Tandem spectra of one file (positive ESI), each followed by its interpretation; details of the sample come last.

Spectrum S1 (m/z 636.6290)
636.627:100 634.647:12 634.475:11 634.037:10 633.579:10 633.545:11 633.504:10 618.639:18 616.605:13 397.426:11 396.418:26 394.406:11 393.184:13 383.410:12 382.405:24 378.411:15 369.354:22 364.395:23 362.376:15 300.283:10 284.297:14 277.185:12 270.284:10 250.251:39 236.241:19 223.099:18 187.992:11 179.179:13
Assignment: Tentative composition C41H82NO3+. Elutes at 12.6 min.

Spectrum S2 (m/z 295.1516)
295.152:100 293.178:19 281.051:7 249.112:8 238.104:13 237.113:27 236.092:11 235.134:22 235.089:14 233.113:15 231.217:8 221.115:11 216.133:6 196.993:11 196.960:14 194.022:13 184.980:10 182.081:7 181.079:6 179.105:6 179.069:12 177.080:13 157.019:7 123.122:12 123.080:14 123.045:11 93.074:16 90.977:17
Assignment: Tentative composition C14H24NaO5+. This scan alone may not settle the call. Elutes at 12.6 min.

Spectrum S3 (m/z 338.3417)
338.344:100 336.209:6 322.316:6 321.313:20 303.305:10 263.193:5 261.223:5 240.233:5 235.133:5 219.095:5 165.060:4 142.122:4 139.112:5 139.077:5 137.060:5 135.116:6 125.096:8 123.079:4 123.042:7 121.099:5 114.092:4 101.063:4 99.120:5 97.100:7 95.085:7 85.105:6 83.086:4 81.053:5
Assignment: Tentative composition C22H44NO+. Elutes at 12.8 min.

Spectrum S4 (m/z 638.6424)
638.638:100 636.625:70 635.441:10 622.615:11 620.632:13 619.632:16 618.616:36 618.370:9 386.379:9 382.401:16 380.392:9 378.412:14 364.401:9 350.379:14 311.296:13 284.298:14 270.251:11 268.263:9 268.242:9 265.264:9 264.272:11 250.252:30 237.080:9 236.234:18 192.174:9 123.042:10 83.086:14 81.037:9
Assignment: Losses from the precursor: H2O to 620.632. Tentative formulas, best first: C41H84NO3+, score 0.86. If right, neutral C41H83NO3, [M+H]+. Assuming C41H84NO3+: main product ions: 622.615 C40H80NO3+, 620.632 C41H82NO2+, 350.379 C24H48N+, 311.296 C20H39O2+, 268.263 C17H34NO+, 250.252 C17H32N+, 192.174 C13H22N+, 83.086 C6H11+. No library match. Elutes at 12.6 min.

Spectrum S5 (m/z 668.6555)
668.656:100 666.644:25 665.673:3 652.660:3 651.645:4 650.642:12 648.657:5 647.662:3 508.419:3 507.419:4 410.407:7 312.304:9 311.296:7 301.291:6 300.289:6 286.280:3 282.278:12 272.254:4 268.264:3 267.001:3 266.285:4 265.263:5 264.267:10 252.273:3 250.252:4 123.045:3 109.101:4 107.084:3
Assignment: Tentative composition C42H86NO4+. Elutes at 12.8 min.

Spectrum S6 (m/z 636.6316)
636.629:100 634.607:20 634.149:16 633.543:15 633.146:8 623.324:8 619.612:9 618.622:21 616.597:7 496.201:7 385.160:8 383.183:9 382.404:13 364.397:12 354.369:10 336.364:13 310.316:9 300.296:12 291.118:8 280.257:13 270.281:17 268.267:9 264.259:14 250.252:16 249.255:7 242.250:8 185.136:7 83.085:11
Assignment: Tentative composition C41H82NO3+. This scan alone may not settle the call. Elutes at 12.7 min.

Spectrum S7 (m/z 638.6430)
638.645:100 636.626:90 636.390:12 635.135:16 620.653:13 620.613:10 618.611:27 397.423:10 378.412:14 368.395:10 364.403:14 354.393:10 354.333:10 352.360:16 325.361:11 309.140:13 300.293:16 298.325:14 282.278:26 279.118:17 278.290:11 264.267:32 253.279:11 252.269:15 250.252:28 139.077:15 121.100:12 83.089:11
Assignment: Tentative formulas, best first: C41H84NO3+, score 0.31. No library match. Elutes at 12.6 min.

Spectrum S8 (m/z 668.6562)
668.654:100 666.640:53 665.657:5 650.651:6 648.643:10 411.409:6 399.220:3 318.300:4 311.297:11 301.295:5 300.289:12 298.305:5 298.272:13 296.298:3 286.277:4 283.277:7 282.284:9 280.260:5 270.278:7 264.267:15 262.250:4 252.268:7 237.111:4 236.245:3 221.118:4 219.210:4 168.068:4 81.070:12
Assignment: Likely formula C42H85NO4 ([M+H]+, ion C42H86NO4+). Elutes at 12.7 min.

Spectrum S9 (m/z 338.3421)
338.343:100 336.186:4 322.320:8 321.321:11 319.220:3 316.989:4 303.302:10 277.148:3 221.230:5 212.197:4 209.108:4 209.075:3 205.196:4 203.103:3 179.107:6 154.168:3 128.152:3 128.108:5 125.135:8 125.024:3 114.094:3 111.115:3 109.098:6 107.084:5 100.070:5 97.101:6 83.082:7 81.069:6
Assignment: Ion formula C22H44NO+; adduct and structure open. Elutes at 12.8 min.

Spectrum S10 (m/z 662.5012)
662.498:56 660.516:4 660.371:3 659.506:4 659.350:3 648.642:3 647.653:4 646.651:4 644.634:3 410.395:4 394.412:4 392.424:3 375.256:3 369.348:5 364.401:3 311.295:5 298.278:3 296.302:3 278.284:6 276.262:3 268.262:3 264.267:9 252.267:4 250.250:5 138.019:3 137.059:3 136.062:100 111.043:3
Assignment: Tentative composition C40H64N5O3+. This scan alone may not settle the call. Estimated probability 0.73. Elutes at 12.7 min.
Ranked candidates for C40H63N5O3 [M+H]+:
  adenosylhopane, CC(CCC1OC(n2cnc3c(N)ncnc32)C(O)C1O)C1CCC2(C)C1CCC1(C)C2CCC2C3(C)CCCC(C)(C)C3CCC21C: 0.24
  CC(CCC1OC(n2cnc3c(N)ncnc32)C(O)C1O)C1CC2CCC3(C)C(CCC4C5(C)CCCC(C)(C)C5CCC43C)C2(C)C1: 0.15
  none of these: 0.61
Peaks:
  136.062: C5H6N5+
  278.284: C19H36N+
  311.295: C20H39O2+
  369.348: C22H45N2O2+
  662.498: C40H64N5O3+ precursor

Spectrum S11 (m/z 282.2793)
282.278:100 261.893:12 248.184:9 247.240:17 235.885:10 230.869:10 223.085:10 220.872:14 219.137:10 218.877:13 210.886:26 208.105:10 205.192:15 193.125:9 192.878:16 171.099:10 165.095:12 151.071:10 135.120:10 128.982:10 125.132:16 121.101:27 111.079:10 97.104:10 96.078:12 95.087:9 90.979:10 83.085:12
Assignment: Tentative composition C18H36NO+. Elutes at 12.6 min.

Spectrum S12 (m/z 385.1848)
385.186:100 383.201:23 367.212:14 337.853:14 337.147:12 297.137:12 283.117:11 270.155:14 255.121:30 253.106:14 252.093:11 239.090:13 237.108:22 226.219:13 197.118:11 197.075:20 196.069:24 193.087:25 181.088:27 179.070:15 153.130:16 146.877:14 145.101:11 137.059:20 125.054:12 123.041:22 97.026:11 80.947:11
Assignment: By mass alone: 145.101 C11H13+. No formula scored well. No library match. Elutes at 12.7 min.

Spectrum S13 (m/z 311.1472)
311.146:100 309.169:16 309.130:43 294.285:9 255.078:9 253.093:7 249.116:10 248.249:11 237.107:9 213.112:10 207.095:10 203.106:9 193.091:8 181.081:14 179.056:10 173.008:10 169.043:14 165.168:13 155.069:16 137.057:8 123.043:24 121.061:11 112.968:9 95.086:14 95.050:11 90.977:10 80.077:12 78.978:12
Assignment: Tentative composition C14H24NaO6+. This scan alone may not settle the call. Elutes at 12.8 min.

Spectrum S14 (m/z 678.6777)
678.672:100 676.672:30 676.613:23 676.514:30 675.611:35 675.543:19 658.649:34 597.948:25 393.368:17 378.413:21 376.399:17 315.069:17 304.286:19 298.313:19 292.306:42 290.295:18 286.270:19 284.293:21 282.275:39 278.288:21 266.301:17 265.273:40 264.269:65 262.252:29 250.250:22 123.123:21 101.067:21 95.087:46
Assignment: Tentative composition C44H88NO3+. Some main peaks are unassigned, so the spectrum may be mixed. Elutes at 12.8 min.

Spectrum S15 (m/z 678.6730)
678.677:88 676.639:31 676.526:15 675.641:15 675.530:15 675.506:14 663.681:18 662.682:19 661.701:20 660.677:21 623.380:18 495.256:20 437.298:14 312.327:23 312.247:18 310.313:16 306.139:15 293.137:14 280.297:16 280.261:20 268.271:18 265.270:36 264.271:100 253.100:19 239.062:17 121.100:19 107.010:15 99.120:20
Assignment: Tentative composition C44H88NO3+. This scan alone may not settle the call. Some main peaks are unassigned, so the spectrum may be mixed. Elutes at 12.7 min.

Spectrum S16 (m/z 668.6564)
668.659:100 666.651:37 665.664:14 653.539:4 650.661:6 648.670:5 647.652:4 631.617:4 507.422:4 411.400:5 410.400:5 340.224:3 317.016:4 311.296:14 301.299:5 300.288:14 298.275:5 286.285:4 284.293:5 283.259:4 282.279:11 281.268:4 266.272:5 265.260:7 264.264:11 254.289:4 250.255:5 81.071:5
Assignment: Tentative composition C42H86NO4+. This scan alone may not settle the call. Elutes at 12.7 min.

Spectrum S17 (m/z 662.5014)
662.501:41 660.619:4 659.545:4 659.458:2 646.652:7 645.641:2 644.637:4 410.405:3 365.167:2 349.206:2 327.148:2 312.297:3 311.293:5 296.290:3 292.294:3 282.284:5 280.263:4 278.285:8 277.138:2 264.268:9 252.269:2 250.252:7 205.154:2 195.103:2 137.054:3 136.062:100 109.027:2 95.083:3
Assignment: Tentative composition C40H64N5O3+. Estimated probability 0.57. Elutes at 12.7 min.
Ranked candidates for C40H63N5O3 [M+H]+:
  adenosylhopane, CC(CCC1OC(n2cnc3c(N)ncnc32)C(O)C1O)C1CCC2(C)C1CCC1(C)C2CCC2C3(C)CCCC(C)(C)C3CCC21C: 0.38
  CC(CCC1OC(n2cnc3c(N)ncnc32)C(O)C1O)C1CC2CCC3(C)C(CCC4C5(C)CCCC(C)(C)C5CCC43C)C2(C)C1: 0.06
  none of these: 0.56
Peaks:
  136.062: C5H6N5+
  250.252: C17H32N+
  264.268: C18H34N+
  278.285: C19H36N+
  662.501: C40H64N5O3+ precursor

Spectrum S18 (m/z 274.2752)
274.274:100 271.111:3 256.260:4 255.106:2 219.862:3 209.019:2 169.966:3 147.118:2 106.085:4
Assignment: Tentative composition C16H36NO2+. This scan alone may not settle the call. Elutes at 12.8 min.

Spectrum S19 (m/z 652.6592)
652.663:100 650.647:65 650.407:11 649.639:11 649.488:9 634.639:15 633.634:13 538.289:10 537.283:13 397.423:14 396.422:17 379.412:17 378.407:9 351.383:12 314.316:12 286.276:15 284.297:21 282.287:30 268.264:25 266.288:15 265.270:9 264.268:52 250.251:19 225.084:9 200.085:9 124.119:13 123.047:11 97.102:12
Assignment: Tentative composition C42H86NO3+. Elutes at 12.8 min.

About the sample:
MS platform: maXis 4G
Study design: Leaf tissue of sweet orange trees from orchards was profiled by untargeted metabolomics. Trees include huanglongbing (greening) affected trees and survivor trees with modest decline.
Run details: run type: blank; method: maXis 4G LC-MS
Title: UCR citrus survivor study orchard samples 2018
